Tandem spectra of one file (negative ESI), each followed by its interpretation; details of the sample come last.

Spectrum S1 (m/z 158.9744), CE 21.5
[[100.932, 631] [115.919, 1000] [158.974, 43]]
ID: Reads as inorganic or metal-containing ion. (p = 0.80). tR 12.0 min.

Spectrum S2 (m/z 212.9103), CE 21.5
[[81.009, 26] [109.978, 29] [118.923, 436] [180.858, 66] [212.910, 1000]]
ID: Reads as inorganic or metal-containing ion. (p = 0.65). tR 12.0 min.

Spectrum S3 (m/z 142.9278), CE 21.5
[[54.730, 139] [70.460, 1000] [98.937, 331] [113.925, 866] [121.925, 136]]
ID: Reads as inorganic or metal-containing ion. This scan alone may not settle the call. (p = 0.78). tR 12.0 min.

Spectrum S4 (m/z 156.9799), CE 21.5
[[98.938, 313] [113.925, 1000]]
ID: Reads as inorganic or metal-containing ion. (p = 0.80). tR 12.0 min.

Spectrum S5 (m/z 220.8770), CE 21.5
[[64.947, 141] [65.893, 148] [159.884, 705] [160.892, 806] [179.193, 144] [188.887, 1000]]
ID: Reads as inorganic or metal-containing ion. (p = 0.80). tR 12.0 min.

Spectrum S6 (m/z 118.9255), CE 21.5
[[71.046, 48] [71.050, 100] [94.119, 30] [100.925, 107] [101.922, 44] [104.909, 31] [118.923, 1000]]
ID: Reads as inorganic or metal-containing ion. (p = 0.80) The spectrum may be mixed. tR 12.0 min.

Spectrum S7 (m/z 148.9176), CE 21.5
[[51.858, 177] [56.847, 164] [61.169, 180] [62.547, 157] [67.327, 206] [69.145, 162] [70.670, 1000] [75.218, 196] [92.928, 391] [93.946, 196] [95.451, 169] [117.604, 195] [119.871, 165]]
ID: Reads as inorganic or metal-containing ion. This scan alone may not settle the call. (p = 0.78). tR 12.1 min.

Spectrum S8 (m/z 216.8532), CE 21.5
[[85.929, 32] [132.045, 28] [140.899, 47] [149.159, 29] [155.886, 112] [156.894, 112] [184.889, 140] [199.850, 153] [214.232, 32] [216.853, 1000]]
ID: Reads as inorganic or metal-containing ion. (p = 0.80). tR 12.1 min.

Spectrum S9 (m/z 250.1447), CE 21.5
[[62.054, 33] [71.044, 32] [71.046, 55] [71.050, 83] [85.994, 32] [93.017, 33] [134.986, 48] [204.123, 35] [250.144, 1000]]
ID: Reads as inorganic or metal-containing ion. This scan alone may not settle the call. (p = 0.78). tR 11.9 min.

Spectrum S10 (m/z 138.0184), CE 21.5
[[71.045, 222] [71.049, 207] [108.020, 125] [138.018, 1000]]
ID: Reads as inorganic or metal-containing ion. This scan alone may not settle the call. (p = 0.78). tR 12.0 min.

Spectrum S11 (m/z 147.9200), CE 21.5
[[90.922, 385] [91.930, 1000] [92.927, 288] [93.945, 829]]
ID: Reads as inorganic or metal-containing ion. (p = 0.80). tR 11.9 min.

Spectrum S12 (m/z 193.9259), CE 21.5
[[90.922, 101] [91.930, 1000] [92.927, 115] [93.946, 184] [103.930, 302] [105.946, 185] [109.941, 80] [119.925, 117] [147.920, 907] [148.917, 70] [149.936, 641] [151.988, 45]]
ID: Reads as inorganic or metal-containing ion. (p = 0.80). tR 12.0 min.

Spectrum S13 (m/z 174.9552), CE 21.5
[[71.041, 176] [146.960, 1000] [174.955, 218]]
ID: Reads as inorganic or metal-containing ion. This scan alone may not settle the call. (p = 0.78). tR 12.0 min.

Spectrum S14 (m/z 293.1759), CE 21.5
[[57.975, 99] [69.918, 808] [69.922, 256] [209.155, 147] [C13H21O2-] [221.154, 605] [C14H21O2-] [236.106, 1000] [C13H16O4-•] [293.177, 681] [C17H25O4- precursor]]
ID: Best ion formula, uncertain: C17H25O4-. (p = 0.63). tR 11.9 min.

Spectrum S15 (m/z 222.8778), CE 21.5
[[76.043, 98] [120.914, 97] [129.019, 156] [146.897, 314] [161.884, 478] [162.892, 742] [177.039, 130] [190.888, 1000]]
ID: Reads as inorganic or metal-containing ion. (p = 0.80). tR 12.0 min.

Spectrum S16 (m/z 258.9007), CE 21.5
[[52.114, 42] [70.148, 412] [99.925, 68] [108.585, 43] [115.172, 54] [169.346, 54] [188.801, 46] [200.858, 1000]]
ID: Reads as inorganic or metal-containing ion. This scan alone may not settle the call. (p = 0.78). tR 12.0 min.

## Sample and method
Organism: Solanum lycopersicum
Acquired on: Thermo Q Exactive Plus Orbitrap
Study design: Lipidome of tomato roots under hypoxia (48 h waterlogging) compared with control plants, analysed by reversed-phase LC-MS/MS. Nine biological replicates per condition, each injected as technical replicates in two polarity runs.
Treatment: control (no waterlogging)
Extract: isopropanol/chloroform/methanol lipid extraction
Method: C30 reversed phase, negative mode
Material: roots
Strain: Moneymaker
Study: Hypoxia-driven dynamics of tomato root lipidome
